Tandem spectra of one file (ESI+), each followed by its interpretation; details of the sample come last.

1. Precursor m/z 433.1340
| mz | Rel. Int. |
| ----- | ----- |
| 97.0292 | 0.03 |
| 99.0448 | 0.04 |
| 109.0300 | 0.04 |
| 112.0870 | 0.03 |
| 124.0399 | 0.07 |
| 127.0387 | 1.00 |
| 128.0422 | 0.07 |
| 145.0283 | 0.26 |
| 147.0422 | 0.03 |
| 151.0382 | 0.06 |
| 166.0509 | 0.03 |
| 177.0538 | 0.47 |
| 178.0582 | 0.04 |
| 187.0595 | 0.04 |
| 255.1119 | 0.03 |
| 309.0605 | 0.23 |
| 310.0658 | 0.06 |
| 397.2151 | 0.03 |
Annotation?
Tentatively Licoagroside B, Cc1occc(=O)c1OC1OC(COC(=O)CC(C)(O)CC(=O)O)C(O)C(O)C1O or a related isomer (C18H24O12, [M+H]+). Retention 182 s.
Peak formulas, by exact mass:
127.0387 = C6H7O3+
145.0283 = C9H5O2+
151.0382 = C8H7O3+
177.0538 = C10H9O3+
Candidates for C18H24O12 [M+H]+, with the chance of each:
Licoagroside B, Cc1occc(=O)c1OC1OC(COC(=O)CC(C)(O)CC(=O)O)C(O)C(O)C1O 0.11
other 0.89

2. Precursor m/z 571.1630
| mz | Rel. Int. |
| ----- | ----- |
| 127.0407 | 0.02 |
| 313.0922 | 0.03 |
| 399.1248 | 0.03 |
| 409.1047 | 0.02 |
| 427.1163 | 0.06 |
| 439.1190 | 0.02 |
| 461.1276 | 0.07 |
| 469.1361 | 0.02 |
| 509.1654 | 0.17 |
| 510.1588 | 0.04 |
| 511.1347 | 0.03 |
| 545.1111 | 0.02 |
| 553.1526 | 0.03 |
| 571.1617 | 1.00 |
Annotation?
Composition C23H32NaO15+; not identified further. A better scan would help confirm this. Retention 168 s.
Peak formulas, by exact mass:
313.0922 = C14H17O8+
399.1248 = C16H24NaO10+
469.1361 = C21H25O12+
509.1654 = C22H30NaO12+ loss of CH2O3
510.1588 = C20H30O15+•
553.1526 = C23H30NaO14+ loss of H2O
571.1617 = C23H32NaO15+ (precursor)

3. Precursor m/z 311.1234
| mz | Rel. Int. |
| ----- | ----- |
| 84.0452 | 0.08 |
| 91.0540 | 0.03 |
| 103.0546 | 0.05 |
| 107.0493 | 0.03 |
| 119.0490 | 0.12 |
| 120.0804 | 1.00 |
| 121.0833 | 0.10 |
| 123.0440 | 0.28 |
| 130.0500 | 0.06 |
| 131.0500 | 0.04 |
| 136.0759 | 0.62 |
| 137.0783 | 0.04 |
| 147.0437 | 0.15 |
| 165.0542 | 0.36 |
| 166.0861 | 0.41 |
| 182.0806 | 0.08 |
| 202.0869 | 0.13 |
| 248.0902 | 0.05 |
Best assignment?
[M+H]+ of C14H18N2O6, probably Glutamyltyrosine, NC(CCC(=O)NC(Cc1ccc(O)cc1)C(=O)O)C(=O)O. Retention 32 s.
Peak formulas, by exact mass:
84.0452 = C4H6NO+
103.0546 = C8H7+
119.0490 = C8H7O+
120.0804 = C8H10N+ phenylalanine immonium
123.0440 = C7H7O2+
130.0500 = C5H8NO3+ (*C(=O)CCC(N)C(=O)O)
136.0759 = C8H10NO+ tyrosine immonium
147.0437 = C9H7O2+
165.0542 = C9H9O3+ (*C(Cc1ccc(O)cc1)C(=O)O)
166.0861 = C9H12NO2+
182.0806 = C9H12NO3+ (*NC(Cc1ccc(O)cc1)C(=O)O)
202.0869 = C12H12NO2+
Candidates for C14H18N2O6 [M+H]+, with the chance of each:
Glutamyltyrosine, NC(CCC(=O)NC(Cc1ccc(O)cc1)C(=O)O)C(=O)O 0.75
tyrosylglutamic acid, NC(Cc1ccc(O)cc1)C(=O)NC(CCC(=O)O)C(=O)O 0.03
other 0.22

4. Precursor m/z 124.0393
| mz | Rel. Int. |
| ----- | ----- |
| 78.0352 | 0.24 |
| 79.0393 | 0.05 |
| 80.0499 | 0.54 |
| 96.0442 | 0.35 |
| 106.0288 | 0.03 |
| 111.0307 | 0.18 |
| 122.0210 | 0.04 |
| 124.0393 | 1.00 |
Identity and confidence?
[M+H]+ of C6H5NO2, probably nicotinic acid, O=C(O)c1cccnc1. Likely class: Pyridines and derivatives. Retention 20 s.
Peak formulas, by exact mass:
80.0499 = C5H6N+ loss of CO2
96.0442 = C5H6NO+ loss of CO
106.0288 = C6H4NO+ loss of H2O
111.0307 = C5H5NO2+•
124.0393 = C6H6NO2+ (precursor)
Candidates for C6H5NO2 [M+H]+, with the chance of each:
nicotinic acid, O=C(O)c1cccnc1 0.88
other 0.12

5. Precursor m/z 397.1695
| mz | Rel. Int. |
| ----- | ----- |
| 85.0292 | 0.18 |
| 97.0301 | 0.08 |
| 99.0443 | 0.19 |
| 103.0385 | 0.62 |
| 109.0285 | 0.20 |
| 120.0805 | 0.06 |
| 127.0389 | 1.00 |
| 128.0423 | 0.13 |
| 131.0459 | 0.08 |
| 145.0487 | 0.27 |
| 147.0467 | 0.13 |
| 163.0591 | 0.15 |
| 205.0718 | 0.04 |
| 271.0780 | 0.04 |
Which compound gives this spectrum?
Fragments with one fitting formula: 127.0389 C6H7O3+, 120.0805 C8H10N+, 109.0285 C6H5O2+, 103.0385 C4H7O3+, 99.0443 C5H7O2+. Formula: undetermined. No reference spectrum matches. Retention 180 s.

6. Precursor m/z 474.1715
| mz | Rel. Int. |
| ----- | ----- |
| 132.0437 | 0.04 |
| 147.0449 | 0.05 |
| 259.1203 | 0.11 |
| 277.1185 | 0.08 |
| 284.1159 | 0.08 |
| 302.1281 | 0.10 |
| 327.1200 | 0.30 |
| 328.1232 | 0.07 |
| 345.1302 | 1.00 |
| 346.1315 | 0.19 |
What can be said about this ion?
[M+H]+ of C20H23N7O7, probably Folinic acid, Nc1nc(=O)c2c([nH]1)NCC(CNc1ccc(C(=O)NC(CCC(=O)O)C(=O)O)cc1)N2C=O. Likely class: Carboxylic acids and derivatives. Retention 68 s.
Peak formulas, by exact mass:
132.0437 = C8H6NO+
147.0449 = C9H7O2+
259.1203 = C15H17NO3+•
345.1302 = C15H17N6O4+
Candidates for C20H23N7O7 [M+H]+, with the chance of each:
Folinic acid, Nc1nc(=O)c2c([nH]1)NCC(CNc1ccc(C(=O)NC(CCC(=O)O)C(=O)O)cc1)N2C=O 0.74
CN1C(=O)c2nc(N)nc(=O)n2CC1CNc1ccc(C(=O)NC(CCC(=O)O)C(=O)O)cc1 0.05
10-Formyltetrahydrofolate, Nc1nc2c(c(=O)[nH]1)NC(CN(C=O)c1ccc(C(=O)NC(CCC(=O)O)C(=O)O)cc1)CN2 0.03
other 0.18

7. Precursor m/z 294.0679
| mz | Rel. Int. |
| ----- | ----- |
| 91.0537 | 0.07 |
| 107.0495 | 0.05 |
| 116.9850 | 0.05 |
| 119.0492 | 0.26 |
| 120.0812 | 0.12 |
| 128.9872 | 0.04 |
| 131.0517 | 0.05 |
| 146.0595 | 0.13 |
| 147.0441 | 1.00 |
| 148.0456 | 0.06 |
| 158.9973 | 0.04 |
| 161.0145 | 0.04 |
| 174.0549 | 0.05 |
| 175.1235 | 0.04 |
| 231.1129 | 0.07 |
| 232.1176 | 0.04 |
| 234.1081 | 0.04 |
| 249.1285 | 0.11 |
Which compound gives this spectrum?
Fragments with one fitting formula: 91.0537 C7H7+. Formula: undetermined. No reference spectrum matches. Retention 174 s.

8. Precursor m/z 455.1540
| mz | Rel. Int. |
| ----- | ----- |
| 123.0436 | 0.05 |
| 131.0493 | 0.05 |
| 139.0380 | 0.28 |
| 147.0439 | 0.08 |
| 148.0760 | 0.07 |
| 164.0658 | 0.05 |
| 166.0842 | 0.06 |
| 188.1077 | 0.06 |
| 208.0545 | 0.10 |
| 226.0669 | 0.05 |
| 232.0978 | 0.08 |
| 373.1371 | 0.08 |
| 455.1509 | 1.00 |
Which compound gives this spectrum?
Losses from the precursor: C12H20O10 to 131.0493. Ranked ion formulas (unconfirmed): C20H24N4NaO7+ 0.11. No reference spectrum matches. Retention 105 s.

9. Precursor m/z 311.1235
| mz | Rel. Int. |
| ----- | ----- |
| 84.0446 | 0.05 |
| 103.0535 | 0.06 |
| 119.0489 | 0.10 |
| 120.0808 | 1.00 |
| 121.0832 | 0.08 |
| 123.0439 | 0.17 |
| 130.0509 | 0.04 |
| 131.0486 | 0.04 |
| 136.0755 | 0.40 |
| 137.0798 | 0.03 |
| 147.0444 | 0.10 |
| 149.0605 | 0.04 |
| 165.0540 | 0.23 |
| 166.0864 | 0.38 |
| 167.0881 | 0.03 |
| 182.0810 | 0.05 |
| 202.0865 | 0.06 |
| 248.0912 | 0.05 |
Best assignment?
[M+H]+ of C14H18N2O6, probably Glutamyltyrosine, NC(CCC(=O)NC(Cc1ccc(O)cc1)C(=O)O)C(=O)O. Likely class: Carboxylic acids and derivatives. Retention 31 s.
Peak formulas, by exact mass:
84.0446 = C4H6NO+
103.0535 = C8H7+
119.0489 = C8H7O+
120.0808 = C8H10N+ phenylalanine immonium
123.0439 = C7H7O2+
130.0509 = C5H8NO3+ (*C(=O)CCC(N)C(=O)O)
136.0755 = C8H10NO+ tyrosine immonium
147.0444 = C9H7O2+
149.0605 = C9H9O2+
165.0540 = C9H9O3+ (*C(Cc1ccc(O)cc1)C(=O)O)
166.0864 = C9H12NO2+
182.0810 = C9H12NO3+ (*NC(Cc1ccc(O)cc1)C(=O)O)
202.0865 = C12H12NO2+
248.0912 = C13H14NO4+ loss of CH5NO2
Candidates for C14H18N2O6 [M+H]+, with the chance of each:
Glutamyltyrosine, NC(CCC(=O)NC(Cc1ccc(O)cc1)C(=O)O)C(=O)O 0.74
tyrosylglutamic acid, NC(Cc1ccc(O)cc1)C(=O)NC(CCC(=O)O)C(=O)O 0.03
other 0.23

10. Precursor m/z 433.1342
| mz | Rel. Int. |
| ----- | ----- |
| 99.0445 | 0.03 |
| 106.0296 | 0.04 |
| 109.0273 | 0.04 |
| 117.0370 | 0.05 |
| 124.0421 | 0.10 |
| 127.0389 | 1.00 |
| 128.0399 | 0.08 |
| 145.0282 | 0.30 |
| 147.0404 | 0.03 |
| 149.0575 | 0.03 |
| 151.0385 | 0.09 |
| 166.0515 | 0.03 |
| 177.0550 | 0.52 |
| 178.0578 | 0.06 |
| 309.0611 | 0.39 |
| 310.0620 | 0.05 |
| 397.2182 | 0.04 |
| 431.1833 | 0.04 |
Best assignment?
Tentatively Licoagroside B, Cc1occc(=O)c1OC1OC(COC(=O)CC(C)(O)CC(=O)O)C(O)C(O)C1O or a related isomer (C18H24O12, [M+H]+). Another ion of the same compound would help confirm this. Retention 181 s.
Peak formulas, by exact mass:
127.0389 = C6H7O3+
145.0282 = C9H5O2+
151.0385 = C8H7O3+
177.0550 = C10H9O3+

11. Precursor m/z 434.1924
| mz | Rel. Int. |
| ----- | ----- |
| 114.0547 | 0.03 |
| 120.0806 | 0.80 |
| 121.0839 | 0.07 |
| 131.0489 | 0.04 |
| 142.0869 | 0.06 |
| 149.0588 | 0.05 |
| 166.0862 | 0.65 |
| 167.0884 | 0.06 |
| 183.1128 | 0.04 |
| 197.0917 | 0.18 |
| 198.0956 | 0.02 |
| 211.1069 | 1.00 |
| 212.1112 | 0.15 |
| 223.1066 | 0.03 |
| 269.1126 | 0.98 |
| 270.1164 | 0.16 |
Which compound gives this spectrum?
Ion formula probably C21H28N3O7+. Retention 31 s.
Peak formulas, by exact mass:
120.0806 = C8H10N+
131.0489 = C9H7O+
142.0869 = C7H12NO2+
149.0588 = C9H9O2+
166.0862 = C9H12NO2+
183.1128 = C9H15N2O2+
197.0917 = C9H13N2O3+
211.1069 = C10H15N2O3+
269.1126 = C12H17N2O5+

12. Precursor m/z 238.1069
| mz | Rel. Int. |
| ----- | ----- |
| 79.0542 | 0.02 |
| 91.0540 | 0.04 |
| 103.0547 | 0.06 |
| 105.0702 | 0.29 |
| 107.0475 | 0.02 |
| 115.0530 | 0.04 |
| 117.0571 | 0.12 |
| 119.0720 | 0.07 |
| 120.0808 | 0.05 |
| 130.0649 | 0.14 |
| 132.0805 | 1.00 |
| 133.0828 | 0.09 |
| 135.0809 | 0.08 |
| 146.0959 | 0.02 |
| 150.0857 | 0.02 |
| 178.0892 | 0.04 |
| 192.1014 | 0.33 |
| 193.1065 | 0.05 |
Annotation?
Tentatively 2-[(2-methoxyacetyl)amino]-3-phenylpropanoic acid, COCC(=O)NC(Cc1ccccc1)C(=O)O or a related isomer (C12H15NO4, [M+H]+). Likely class: Carboxylic acids and derivatives. Retention 53 s.
Peak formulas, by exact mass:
103.0547 = C8H7+
105.0702 = C8H9+
117.0571 = C8H7N+•
120.0808 = C8H10N+
130.0649 = C9H8N+
132.0805 = C9H10N+
135.0809 = C9H11O+
192.1014 = C11H14NO2+ loss of CH2O2
Candidates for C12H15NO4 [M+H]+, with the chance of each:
2-[(2-methoxyacetyl)amino]-3-phenylpropanoic acid, COCC(=O)NC(Cc1ccccc1)C(=O)O 0.34
N-lactoyl-phenylalanine, CC(O)C(=O)NC(Cc1ccccc1)C(=O)O 0.05
other 0.61

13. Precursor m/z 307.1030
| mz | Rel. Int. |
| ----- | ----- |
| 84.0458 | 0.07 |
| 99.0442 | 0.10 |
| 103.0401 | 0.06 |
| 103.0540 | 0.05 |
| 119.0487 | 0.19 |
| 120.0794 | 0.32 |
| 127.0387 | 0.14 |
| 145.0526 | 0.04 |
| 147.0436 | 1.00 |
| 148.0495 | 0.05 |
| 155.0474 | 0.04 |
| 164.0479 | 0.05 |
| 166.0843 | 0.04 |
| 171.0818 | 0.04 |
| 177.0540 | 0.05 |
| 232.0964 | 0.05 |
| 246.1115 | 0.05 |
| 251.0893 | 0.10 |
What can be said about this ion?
Losses from the precursor: C6H12O6 to 127.0387. Fragments with one fitting formula: 103.0540 C8H7+, 99.0442 C5H7O2+. Formula: undetermined. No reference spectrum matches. Retention 181 s.

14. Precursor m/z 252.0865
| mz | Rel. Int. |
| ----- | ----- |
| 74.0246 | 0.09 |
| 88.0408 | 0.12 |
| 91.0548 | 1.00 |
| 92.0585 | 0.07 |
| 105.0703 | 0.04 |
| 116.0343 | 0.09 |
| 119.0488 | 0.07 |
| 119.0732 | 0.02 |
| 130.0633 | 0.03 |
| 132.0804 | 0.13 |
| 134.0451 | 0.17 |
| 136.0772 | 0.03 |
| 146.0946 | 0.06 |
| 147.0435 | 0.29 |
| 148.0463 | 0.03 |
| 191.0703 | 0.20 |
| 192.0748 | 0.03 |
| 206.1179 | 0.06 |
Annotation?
[M+H]+ of C12H13NO5, probably Phenylacetylaspartic acid, O=C(O)CC(NC(=O)Cc1ccccc1)C(=O)O. Likely class: Carboxylic acids and derivatives. Retention 131 s.
Peak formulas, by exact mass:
74.0246 = C2H4NO2+
91.0548 = C7H7+ benzyl/tropylium
105.0703 = C8H9+
116.0343 = C4H6NO3+
119.0488 = C8H7O+ (*C(=O)Cc1ccccc1)
132.0804 = C9H10N+
134.0451 = C4H8NO4+ (*NC(CC(=O)O)C(=O)O)
147.0435 = C9H7O2+
191.0703 = C11H11O3+ loss of CH3NO2
Candidates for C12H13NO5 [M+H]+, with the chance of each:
Phenylacetylaspartic acid, O=C(O)CC(NC(=O)Cc1ccccc1)C(=O)O 0.75
other 0.25

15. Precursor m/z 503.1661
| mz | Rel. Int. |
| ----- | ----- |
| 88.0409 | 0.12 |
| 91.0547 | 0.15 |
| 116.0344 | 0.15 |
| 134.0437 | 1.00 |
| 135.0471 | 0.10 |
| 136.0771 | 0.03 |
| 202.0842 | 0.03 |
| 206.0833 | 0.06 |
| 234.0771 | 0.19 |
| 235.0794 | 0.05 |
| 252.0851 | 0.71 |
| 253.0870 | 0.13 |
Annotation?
Composition C24H27N2O10+; not identified further. Retention 137 s.

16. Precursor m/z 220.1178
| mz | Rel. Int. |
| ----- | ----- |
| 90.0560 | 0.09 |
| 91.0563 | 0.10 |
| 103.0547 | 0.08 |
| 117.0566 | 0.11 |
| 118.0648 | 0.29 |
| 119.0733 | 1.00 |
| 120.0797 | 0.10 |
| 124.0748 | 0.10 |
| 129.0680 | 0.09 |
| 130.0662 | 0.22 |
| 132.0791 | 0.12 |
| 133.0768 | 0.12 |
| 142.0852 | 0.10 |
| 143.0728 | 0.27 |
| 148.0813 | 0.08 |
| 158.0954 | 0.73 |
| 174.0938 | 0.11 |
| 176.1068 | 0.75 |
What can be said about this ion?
Composition C9H18NO5+; not identified further. A better scan would help confirm this. Much of the strong signal is not assigned to this ion. Retention 43 s.

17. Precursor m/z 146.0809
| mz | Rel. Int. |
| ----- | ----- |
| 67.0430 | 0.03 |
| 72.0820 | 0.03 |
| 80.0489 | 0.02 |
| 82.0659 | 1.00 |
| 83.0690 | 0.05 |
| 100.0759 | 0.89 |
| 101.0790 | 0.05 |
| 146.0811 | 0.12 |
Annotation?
Tentatively CN1CC(O)CC1C(=O)O (C6H11NO3, [M+H]+). Likely class: Carboxylic acids and derivatives. Retention 17 s.
Peak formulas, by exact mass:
82.0659 = C5H8N+ loss of CH2O2 + H2O
100.0759 = C5H10NO+ loss of CH2O2
146.0811 = C6H12NO3+ (precursor)
Candidates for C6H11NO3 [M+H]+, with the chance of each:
CN1CC(O)CC1C(=O)O 0.62
O=C(O)C1CCC(O)CN1 0.07
(4-hydroxy-1-methylpyrrolidin-2-yl) formate, CN1CC(O)CC1OC=O 0.04
other 0.27

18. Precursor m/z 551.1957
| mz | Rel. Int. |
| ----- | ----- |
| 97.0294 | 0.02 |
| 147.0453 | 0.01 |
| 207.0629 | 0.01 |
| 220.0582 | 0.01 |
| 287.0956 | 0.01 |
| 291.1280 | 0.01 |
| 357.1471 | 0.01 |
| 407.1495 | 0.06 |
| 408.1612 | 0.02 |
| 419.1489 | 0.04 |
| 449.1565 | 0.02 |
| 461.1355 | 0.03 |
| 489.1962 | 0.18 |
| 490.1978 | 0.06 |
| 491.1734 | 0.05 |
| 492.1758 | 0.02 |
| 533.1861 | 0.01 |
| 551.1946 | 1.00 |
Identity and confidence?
Losses from the precursor: C2H4O2 to 491.1734. Ranked ion formulas (unconfirmed): C25H29F2N4O8+ 0.17. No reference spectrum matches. Retention 179 s.

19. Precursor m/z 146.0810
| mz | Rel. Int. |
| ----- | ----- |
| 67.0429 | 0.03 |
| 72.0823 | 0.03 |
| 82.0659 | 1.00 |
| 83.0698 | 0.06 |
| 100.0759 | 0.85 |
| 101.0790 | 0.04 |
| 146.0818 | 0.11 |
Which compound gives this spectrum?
Tentatively CN1CC(O)CC1C(=O)O (C6H11NO3, [M+H]+). Likely class: Carboxylic acids and derivatives. Retention 14 s.
Peak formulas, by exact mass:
82.0659 = C5H8N+ loss of CH2O2 + H2O
100.0759 = C5H10NO+ loss of CH2O2
146.0818 = C6H12NO3+ (precursor)
Candidates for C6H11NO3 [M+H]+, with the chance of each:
CN1CC(O)CC1C(=O)O 0.62
O=C(O)C1CCC(O)CN1 0.07
(4-hydroxy-1-methylpyrrolidin-2-yl) formate, CN1CC(O)CC1OC=O 0.04
other 0.27

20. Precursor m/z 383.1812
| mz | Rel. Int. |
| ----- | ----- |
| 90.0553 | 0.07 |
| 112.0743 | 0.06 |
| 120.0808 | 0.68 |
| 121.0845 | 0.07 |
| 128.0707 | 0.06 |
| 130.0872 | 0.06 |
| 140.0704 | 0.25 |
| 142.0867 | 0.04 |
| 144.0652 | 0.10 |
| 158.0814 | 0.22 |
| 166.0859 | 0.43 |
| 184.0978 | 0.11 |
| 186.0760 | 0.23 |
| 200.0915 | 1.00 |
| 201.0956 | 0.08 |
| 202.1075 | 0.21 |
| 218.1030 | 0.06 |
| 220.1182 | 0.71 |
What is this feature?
Ion formula probably C18H27N2O7+. Retention 35 s.
Peak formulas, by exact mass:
90.0553 = C3H8NO2+
120.0808 = C8H10N+
128.0707 = C6H10NO2+
130.0872 = C6H12NO2+
140.0704 = C7H10NO2+
142.0867 = C7H12NO2+
144.0652 = C6H10NO3+
158.0814 = C7H12NO3+
166.0859 = C9H12NO2+
184.0978 = C9H14NO3+
186.0760 = C8H12NO4+
200.0915 = C9H14NO4+
202.1075 = C9H16NO4+
218.1030 = C9H16NO5+
220.1182 = C9H18NO5+

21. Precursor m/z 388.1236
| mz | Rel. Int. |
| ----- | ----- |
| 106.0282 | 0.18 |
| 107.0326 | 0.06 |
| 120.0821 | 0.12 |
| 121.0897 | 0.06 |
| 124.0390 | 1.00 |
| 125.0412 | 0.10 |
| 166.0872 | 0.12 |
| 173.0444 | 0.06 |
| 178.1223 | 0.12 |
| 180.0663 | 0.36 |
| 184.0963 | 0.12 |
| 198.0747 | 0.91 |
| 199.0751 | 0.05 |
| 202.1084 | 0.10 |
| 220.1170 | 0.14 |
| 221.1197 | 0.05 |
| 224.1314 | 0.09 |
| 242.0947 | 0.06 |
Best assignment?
Ion formula probably C16H22NO10+. Retention 38 s.
Peak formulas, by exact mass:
106.0282 = C6H4NO+
124.0390 = C6H6NO2+
166.0872 = C9H12NO2+
173.0444 = C7H9O5+
178.1223 = C11H16NO+
180.0663 = C9H10NO3+
184.0963 = C9H14NO3+
202.1084 = C9H16NO4+
220.1170 = C9H18NO5+

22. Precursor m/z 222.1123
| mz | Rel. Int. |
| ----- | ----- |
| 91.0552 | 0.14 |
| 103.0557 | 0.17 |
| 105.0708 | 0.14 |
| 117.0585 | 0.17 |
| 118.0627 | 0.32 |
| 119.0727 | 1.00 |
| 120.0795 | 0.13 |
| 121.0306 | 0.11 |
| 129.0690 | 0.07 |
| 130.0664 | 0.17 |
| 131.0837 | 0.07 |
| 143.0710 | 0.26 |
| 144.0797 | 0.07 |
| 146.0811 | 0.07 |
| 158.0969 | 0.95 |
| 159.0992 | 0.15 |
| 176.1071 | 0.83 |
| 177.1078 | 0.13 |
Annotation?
Tentatively 2-(2-oxopropylamino)-3-phenylpropanoic acid, CC(=O)CNC(Cc1ccccc1)C(=O)O (C12H15NO3, [M+H]+). Likely class: Carboxylic acids and derivatives. Retention 46 s.
Peak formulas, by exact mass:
91.0552 = C7H7+
105.0708 = C8H9+
119.0727 = C8H9N+•
129.0690 = C10H9+ loss of C2H7NO3
143.0710 = C7H11O3+ loss of C5H5N
146.0811 = C6H12NO3+ loss of C6H4
158.0969 = C11H12N+ loss of CH2O2 + H2O
176.1071 = C11H14NO+ loss of CH2O2
Candidates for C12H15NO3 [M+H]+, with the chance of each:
2-(2-oxopropylamino)-3-phenylpropanoic acid, CC(=O)CNC(Cc1ccccc1)C(=O)O 0.63
other 0.37

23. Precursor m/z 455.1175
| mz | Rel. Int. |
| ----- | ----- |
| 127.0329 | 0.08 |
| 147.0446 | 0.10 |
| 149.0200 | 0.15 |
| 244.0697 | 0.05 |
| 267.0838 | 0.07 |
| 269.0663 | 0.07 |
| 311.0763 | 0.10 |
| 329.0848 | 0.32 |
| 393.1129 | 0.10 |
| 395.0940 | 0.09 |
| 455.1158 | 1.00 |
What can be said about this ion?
Tentatively Licoagroside B, Cc1occc(=O)c1OC1OC(COC(=O)CC(C)(O)CC(=O)O)C(O)C(O)C1O or a related isomer (C18H24O12, [M+Na]+). Likely class: Saccharolipids. Retention 183 s.
Peak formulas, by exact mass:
147.0446 = C9H7O2+
149.0200 = C6H6NaO3+
244.0697 = C12H13NaO4+•
267.0838 = C11H16NaO6+
269.0663 = C12H13O7+
311.0763 = C14H15O8+
329.0848 = C12H18NaO9+
395.0940 = C16H20NaO10+ loss of C2H4O2
455.1158 = C18H24NaO12+ (precursor)
Candidates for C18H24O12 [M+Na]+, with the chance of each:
Licoagroside B, Cc1occc(=O)c1OC1OC(COC(=O)CC(C)(O)CC(=O)O)C(O)C(O)C1O 0.68
other 0.32

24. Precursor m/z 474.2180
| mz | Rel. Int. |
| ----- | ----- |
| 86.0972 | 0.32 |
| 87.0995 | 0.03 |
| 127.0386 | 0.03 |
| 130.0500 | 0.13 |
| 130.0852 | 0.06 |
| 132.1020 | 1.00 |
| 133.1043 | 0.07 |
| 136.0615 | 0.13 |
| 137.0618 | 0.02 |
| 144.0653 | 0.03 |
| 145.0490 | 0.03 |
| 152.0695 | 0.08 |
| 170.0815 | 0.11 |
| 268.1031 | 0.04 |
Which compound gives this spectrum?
Fragments with one fitting formula: 170.0815 C8H12NO3+, 132.1020 C6H14NO2+, 130.0500 C5H8NO3+, 86.0972 C5H12N+. Often a marker: 86.0972 (leucine or isoleucine immonium); isomers are possible. Formula: undetermined. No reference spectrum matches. Retention 24 s.

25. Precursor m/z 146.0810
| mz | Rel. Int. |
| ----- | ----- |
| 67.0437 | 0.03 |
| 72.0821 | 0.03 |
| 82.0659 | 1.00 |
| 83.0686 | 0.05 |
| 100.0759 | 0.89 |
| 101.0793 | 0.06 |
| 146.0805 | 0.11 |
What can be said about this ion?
Tentatively CN1CC(O)CC1C(=O)O (C6H11NO3, [M+H]+). Retention 15 s.
Peak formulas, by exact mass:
82.0659 = C5H8N+ loss of CH2O2 + H2O
100.0759 = C5H10NO+ loss of CH2O2
146.0805 = C6H12NO3+ (precursor)
Candidates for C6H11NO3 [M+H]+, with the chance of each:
CN1CC(O)CC1C(=O)O 0.62
O=C(O)C1CCC(O)CN1 0.07
(4-hydroxy-1-methylpyrrolidin-2-yl) formate, CN1CC(O)CC1OC=O 0.04
other 0.27

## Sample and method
Source given for the study: food metagenome
MS platform: maXis
Material: peanut
Method: dilution 5x
Title: GFOP - subsets - Qemistree
Keywords: food, global foodomics
